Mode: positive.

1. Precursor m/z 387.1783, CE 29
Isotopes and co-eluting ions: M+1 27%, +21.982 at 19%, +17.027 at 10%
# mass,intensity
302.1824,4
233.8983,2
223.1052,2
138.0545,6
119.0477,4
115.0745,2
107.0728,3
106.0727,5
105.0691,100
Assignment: Likely formula C22H26O6 ([M+H]+, ion C22H27O6+). tR 6.0 min.
Chance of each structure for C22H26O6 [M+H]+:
  Cc1ccc(C2OC3COC(c4ccc(C)cc4)OC3C(C(O)CO)O2)cc1, p=0.55
  Cc1ccc(C2OCC(C(O)C(O)C3COC(c4ccc(C)cc4)O3)O2)cc1, p=0.04
  not listed, p=0.41
Peak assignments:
  105.0691 C8H9+

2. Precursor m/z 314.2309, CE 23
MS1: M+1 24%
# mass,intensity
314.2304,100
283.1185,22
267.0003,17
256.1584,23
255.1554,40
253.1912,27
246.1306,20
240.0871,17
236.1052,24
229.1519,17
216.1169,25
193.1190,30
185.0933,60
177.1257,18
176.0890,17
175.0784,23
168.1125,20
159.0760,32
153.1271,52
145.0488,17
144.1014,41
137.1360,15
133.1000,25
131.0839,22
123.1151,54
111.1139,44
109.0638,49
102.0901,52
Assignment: Ion formula C17H32NO4+; adduct and structure open. This scan alone may not settle the call. Some main peaks are unassigned, so the spectrum may be mixed. tR 6.0 min.

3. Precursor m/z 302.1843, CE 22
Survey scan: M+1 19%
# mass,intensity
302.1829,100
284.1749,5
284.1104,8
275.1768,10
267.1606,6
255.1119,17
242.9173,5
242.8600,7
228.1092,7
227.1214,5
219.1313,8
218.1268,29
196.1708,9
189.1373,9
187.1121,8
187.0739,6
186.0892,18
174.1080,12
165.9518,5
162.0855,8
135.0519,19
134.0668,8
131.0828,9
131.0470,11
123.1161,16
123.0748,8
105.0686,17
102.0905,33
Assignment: Ion formula C17H24N3O2+; adduct and structure open. May be an in-source fragment. tR 6.0 min.

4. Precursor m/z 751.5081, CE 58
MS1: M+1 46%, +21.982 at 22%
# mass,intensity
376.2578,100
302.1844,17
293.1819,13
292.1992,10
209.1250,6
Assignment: Best ion formula, uncertain: C42H67N6O6+. tR 6.0 min.
Peak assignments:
  292.1992 C16H26N3O2+
  293.1819 C14H23N5O2+•
  302.1844 C17H24N3O2+
  376.2578 C23H36O4+•

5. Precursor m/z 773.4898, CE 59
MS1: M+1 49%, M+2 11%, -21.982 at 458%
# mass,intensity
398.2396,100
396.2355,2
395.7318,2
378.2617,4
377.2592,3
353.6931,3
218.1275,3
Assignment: Best ion formula, uncertain: C42H66N6NaO6+. Another ion of the same compound would help confirm this. tR 6.0 min.

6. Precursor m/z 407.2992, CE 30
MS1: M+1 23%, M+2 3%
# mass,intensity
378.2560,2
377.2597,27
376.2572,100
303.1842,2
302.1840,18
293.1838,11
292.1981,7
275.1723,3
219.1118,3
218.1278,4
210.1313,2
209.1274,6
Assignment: Neutral losses: CH5N to 376.2572. Candidate ion formulas, none certain: C22H39N4O3+ 0.44. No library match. tR 6.0 min.

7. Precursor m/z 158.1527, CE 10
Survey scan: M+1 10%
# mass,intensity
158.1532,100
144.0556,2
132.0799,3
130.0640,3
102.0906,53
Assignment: Best ion formula, uncertain: C9H20NO+. tR 6.0 min.
Peak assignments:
  102.0906 C5H12NO+ loss of C4H8
  158.1532 C9H20NO+ (precursor)

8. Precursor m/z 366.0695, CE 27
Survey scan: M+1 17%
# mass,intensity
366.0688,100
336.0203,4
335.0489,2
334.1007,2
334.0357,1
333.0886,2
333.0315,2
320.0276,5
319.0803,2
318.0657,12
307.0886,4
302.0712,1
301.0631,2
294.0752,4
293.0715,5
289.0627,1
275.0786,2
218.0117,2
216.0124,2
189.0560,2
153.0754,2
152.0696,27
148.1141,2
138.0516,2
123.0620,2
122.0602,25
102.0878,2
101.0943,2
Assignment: Ion formula C16H14F2N3O3S+; adduct and structure open. Class: Benzimidazoles. tR 6.0 min.
Chance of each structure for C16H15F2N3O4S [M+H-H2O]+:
  Pantoprazole, COc1ccnc(CS(=O)c2nc3cc(OC(F)F)ccc3[nH]2)c1OC, p=0.30
  not listed, p=0.70
Peak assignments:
  122.0602 C4H9FNO2+
  289.0627 C14H13N2O3S+ loss of C2HF2N
  293.0715 C14H11F2N2O3+ loss of C2H3NS
  302.0712 C15H10F2N3O2+ loss of CH4OS
  318.0657 C15H10F2N3O3+ loss of CH4S
  320.0276 C14H8F2N3O2S+ loss of C2H6O
  366.0688 C16H14F2N3O3S+ (precursor)

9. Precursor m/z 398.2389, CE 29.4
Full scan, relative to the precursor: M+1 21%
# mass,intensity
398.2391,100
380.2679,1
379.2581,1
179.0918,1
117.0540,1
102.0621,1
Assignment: Ion formula C21H33N3NaO3+; adduct and structure open. Another ion of the same compound would help confirm this. tR 6.1 min.

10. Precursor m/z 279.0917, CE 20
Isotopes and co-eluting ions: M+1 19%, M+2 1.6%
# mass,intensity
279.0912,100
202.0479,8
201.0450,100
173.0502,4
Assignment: [M+H]+ of C18H15OP, probably Triphenylphosphine oxide, O=P(c1ccccc1)(c1ccccc1)c1ccccc1. tR 6.1 min.
Chance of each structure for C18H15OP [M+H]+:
  Triphenylphosphine oxide, O=P(c1ccccc1)(c1ccccc1)c1ccccc1, p=0.75
  not listed, p=0.25
Peak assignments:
  201.0450 C12H10OP+ from *P(=O)(c1ccccc1)c1ccccc1
  279.0912 C18H16OP+ (precursor)

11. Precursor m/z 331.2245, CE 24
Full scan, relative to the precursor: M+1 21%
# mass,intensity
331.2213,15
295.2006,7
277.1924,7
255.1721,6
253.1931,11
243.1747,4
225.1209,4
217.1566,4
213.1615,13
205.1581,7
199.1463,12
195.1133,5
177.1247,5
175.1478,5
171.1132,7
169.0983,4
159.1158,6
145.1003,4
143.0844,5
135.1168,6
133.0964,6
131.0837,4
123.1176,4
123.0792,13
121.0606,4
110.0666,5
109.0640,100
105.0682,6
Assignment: Tentatively hydroxyprogesterone, CC(=O)C1(O)CCC2C3CCC4=CC(=O)CCC4(C)C3CCC21C (C21H30O3, [M+H]+). tR 6.1 min.
Chance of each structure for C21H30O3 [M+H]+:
  hydroxyprogesterone, CC(=O)C1(O)CCC2C3CCC4=CC(=O)CCC4(C)C3CCC21C, p=0.54
  16alpha-hydroxyprogesterone, CC(=O)C1C(O)CC2C3CCC4=CC(=O)CCC4(C)C3CCC21C, p=0.11
  CC(=O)C1CCC2(O)C3CCC4=CC(=O)CCC4(C)C3CCC12C, p=0.05
  CC(=O)C1(O)CC(C)C2C3CCC4=CC(=O)CCC4C3CCC21C, p=0.05
  15beta-Hydroxyprogesterone, CC(=O)C1CC(O)C2C3CCC4=CC(=O)CCC4(C)C3CCC12C, p=0.03
  not listed, p=0.22
Peak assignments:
  105.0682 C8H9+
  109.0640 C7H9O+
  123.0792 C8H11O+
  131.0837 C10H11+
  143.0844 C11H11+ loss of C10H20O3
  145.1003 C11H13+ loss of C10H18O3
  159.1158 C12H15+ loss of C9H16O3
  199.1463 C15H19+ loss of C6H12O3
  213.1615 C16H21+ loss of C5H10O3
  253.1931 C19H25+ loss of C2H6O3
  255.1721 C18H23O+ loss of C3H8O2
  277.1924 C21H25+ loss of 3 H2O
  331.2213 C21H31O3+ (precursor)

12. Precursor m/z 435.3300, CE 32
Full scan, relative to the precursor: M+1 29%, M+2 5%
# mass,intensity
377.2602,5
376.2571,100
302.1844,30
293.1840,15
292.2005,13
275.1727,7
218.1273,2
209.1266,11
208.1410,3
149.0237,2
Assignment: Tentatively O=C1CCCCCNC(=O)CCCCCNC(=O)CCCCCNC(=O)CCCCCN1 (C24H44N4O4, [M+H-H2O]+). Another ion of the same compound would help confirm this. tR 6.1 min.
Peak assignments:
  209.1266 C11H17N2O2+
  275.1727 C16H23N2O2+ loss of C8H20N2O
  292.2005 C16H26N3O2+ loss of C8H17NO
  293.1840 C16H25N2O3+ loss of C8H18N2
  302.1844 C19H26O3+•
  376.2571 C21H34N3O3+ loss of C3H9N

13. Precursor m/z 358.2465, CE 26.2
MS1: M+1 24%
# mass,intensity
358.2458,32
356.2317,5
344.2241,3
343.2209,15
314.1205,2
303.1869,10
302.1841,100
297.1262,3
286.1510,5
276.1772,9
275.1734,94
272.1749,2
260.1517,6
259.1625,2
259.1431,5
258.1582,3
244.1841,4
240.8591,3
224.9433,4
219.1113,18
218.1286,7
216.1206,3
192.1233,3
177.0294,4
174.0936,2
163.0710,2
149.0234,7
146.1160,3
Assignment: Likely formula C21H31N3O2 ([M+H]+, ion C21H32N3O2+). tR 6.1 min.
Peak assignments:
  219.1113 C12H15N2O2+ loss of C9H17N
  275.1734 C16H23N2O2+ loss of C5H9N
  302.1841 C17H24N3O2+ loss of C4H8
  358.2458 C21H32N3O2+ (precursor)

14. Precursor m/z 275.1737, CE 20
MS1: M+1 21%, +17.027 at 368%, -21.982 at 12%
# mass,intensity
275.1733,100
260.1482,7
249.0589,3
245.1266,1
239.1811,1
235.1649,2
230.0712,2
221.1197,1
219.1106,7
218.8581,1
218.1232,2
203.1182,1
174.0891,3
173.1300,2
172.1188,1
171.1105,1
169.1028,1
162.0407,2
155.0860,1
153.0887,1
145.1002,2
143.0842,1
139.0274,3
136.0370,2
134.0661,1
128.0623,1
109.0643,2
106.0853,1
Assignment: Ion formula C16H23N2O2+; adduct and structure open. Another ion of the same compound would help confirm this. tR 6.1 min.

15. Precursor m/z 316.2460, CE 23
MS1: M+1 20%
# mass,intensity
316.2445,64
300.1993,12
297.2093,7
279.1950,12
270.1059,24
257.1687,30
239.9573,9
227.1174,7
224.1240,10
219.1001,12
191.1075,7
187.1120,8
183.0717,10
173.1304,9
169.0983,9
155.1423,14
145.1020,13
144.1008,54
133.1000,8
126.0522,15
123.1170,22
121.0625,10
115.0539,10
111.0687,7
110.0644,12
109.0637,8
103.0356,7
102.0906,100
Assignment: Ion formula C17H34NO4+; adduct and structure open. This scan alone may not settle the call. tR 6.1 min.
Peak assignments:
  102.0906 C5H12NO+
  109.0637 C7H9O+
  115.0539 C9H7+
  133.1000 C10H13+ loss of C7H21NO4
  144.1008 C7H14NO2+ loss of C10H20O2
  155.1423 C10H19O+ loss of C7H15NO3
  173.1304 C13H17+ loss of C4H17NO4
  316.2445 C17H34NO4+ (precursor)

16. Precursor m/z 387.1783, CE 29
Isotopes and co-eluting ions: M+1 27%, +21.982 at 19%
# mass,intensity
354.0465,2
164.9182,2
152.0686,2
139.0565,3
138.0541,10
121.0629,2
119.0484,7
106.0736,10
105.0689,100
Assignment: Likely formula C22H26O6 ([M+H]+, ion C22H27O6+). tR 6.2 min.
Chance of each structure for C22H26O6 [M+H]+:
  Cc1ccc(C2OC3COC(c4ccc(C)cc4)OC3C(C(O)CO)O2)cc1, p=0.55
  Cc1ccc(C2OCC(C(O)C(O)C3COC(c4ccc(C)cc4)O3)O2)cc1, p=0.04
  not listed, p=0.41
Peak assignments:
  105.0689 C8H9+
  119.0484 C8H7O+

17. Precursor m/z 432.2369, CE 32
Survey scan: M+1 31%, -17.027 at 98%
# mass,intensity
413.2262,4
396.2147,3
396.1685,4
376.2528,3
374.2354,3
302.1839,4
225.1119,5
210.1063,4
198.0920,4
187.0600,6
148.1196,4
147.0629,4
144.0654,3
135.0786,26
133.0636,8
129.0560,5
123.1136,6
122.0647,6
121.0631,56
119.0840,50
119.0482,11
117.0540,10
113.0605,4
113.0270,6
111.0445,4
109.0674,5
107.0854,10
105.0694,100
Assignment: Likely formula C24H30O6 ([M+NH4]+, ion C24H34NO6+). This scan alone may not settle the call. tR 6.2 min.
Peak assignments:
  105.0694 C8H9+
  107.0854 C8H11+
  117.0540 C5H9O3+
  119.0482 C8H7O+
  119.0840 C9H11+
  121.0631 C8H9O+
  133.0636 C9H9O+
  135.0786 C9H11O+

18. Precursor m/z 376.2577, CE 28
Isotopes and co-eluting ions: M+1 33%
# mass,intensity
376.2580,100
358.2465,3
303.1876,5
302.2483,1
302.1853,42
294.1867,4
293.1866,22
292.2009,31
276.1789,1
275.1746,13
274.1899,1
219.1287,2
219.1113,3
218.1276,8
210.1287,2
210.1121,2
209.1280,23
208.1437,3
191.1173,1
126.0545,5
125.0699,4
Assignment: Tentatively CC(C)(C)C(=O)Nc1cc(NC(=O)C(C)(C)C)cc(NC(=O)C(C)(C)C)c1 (C21H33N3O3, [M+H]+). Class: Benzene and substituted derivatives. tR 6.2 min.
Chance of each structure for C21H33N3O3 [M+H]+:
  CC(C)(C)C(=O)Nc1cc(NC(=O)C(C)(C)C)cc(NC(=O)C(C)(C)C)c1, p=0.52
  not listed, p=0.48
Peak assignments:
  125.0699 C6H9N2O+
  126.0545 C6H8NO2+
  218.1276 C12H16N3O+ loss of C9H18O2
  219.1113 C12H15N2O2+ loss of C9H19NO
  292.2009 C18H28O3+•
  302.1853 C19H26O3+•
  358.2465 C21H32N3O2+ loss of H2O
  376.2580 C21H34N3O3+ (precursor)

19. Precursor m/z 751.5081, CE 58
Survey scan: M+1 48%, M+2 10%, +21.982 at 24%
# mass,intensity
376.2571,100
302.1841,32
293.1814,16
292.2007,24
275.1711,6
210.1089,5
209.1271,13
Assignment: Best ion formula, uncertain: C42H67N6O6+. tR 6.2 min.
Peak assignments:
  209.1271 C11H17N2O2+
  292.2007 C18H28O3+•
  302.1841 C17H24N3O2+
  376.2571 C21H34N3O3+

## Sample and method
Source: Homo sapiens
Acquired on: Agilent 6550 QTOF
Method: RPLC positive mode
Material: follicular fluid
Sample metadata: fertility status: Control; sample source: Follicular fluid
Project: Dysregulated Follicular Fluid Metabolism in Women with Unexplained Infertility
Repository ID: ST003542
